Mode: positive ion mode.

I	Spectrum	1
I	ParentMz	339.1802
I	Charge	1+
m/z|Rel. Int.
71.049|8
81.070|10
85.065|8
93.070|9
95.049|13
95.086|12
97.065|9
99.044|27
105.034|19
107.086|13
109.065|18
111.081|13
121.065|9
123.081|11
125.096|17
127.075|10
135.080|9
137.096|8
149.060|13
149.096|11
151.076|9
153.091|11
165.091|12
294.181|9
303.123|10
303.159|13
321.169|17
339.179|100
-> Composition C18H27O6+; not identified further. This scan alone may not settle the call. (p = 0.93). tR 143 s.

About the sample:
Organism: Homo sapiens
MS platform: Q Exactive
Sample: method: C18 reverse phase, positive ESI, Q Exactive; material: oral cavity swab; extract: ethanol-water (9:1); time: day 3
